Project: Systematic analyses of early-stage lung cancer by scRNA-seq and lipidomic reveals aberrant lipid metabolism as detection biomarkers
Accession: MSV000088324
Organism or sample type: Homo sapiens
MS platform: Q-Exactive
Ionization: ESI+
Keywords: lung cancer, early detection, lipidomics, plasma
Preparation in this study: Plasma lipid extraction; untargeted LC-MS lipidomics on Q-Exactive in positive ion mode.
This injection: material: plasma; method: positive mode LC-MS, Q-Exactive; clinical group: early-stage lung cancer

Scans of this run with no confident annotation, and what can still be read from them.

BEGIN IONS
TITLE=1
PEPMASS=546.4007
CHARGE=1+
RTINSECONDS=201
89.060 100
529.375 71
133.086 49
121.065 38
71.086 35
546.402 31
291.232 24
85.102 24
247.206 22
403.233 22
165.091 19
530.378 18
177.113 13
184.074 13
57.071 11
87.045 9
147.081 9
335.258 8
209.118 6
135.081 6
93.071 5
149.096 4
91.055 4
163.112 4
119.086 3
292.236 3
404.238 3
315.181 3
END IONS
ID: Tentatively CCCCCCCCCc1ccc(OCCOCCOCCOCCOCCOCCOCCO)cc1 or a related isomer (C29H52O8, [M+NH4]+). Likely class: Benzene and substituted derivatives.
Peak assignments: 546.402 = C29H56NO8+ precursor; 529.375 = C29H53O8+; 403.233 = C20H35O8+; 291.232 = C19H31O2+; 247.206 = C17H27O+; 209.118 = C12H17O3+; 165.091 = C10H13O2+; 149.096 = C10H13O+; 147.081 = C10H11O+; 135.081 = C9H11O+; 121.065 = C8H9O+; 93.071 = C7H9+; 91.055 = C7H7+; 87.045 = C4H7O2+; 85.102 = C6H13+; 71.086 = C5H11+; 57.071 = C4H9+
Possible structures for C29H52O8 [M+NH4]+ (probability): 22% CCCCCCCCCc1ccc(OCCOCCOCCOCCOCCOCCOCCO)cc1; 18% CCCCCCC(C)(C)c1ccc(OCCOCCOCCOCCOCCOCCOCCO)cc1; 60% something else

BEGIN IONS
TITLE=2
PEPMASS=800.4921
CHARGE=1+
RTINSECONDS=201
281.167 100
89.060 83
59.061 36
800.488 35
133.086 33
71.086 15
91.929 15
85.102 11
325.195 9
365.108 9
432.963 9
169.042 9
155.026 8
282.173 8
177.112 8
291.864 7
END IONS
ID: By mass alone: 89.060 C4H9O2+, 85.102 C6H13+, 71.086 C5H11+, 59.061 C2H7N2+. Possible markers: 89.060 (polyethylene glycol unit).

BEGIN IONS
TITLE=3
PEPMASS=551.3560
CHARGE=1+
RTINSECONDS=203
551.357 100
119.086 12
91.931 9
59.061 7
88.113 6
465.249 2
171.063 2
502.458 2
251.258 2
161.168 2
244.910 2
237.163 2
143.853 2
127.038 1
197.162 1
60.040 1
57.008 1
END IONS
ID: Tentative composition C29H52NaO8+. This ion alone may not settle the call.

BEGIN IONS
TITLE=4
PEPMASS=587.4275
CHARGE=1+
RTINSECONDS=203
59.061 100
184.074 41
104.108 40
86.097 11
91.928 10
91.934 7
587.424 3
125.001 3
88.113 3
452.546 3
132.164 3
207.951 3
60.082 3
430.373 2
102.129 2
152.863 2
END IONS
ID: By mass alone: 104.108 C5H14NO+, 86.097 C5H12N+, 59.061 C2H7N2+. Possible markers: 104.108 (choline).

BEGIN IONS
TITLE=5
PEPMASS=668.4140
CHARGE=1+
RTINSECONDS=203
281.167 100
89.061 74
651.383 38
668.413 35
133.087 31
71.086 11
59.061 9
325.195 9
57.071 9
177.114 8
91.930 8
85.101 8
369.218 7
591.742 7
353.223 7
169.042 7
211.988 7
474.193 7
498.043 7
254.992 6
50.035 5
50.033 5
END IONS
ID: By mass alone: 89.061 C4H9O2+, 85.101 C6H13+, 71.086 C5H11+, 59.061 C2H7N2+, 57.071 C4H9+. Possible markers: 89.061 (polyethylene glycol unit).

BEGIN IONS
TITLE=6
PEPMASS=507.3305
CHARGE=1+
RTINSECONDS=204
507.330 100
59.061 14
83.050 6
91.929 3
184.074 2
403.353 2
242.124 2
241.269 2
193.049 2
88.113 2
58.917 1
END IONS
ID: The ion is C27H48NaO7+. This ion alone may not settle the call.

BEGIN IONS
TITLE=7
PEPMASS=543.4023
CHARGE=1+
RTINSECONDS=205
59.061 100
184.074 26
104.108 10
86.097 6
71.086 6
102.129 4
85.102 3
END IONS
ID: By mass alone: 104.108 C5H14NO+, 86.097 C5H12N+, 71.086 C5H11+, 59.061 C2H7N2+. Formula candidates: C29H55N2O7+, score 0.13.

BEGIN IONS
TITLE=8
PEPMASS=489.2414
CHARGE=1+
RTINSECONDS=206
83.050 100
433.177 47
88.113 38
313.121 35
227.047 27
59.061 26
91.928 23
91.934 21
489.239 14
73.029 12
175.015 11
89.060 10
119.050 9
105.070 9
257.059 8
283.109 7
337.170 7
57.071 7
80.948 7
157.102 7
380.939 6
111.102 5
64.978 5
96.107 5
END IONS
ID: By mass alone: 157.102 C12H13+, 105.070 C8H9+, 89.060 C4H9O2+, 88.113 C5H14N+, 73.029 C3H5O2+, 59.061 C2H7N2+, 57.071 C4H9+.
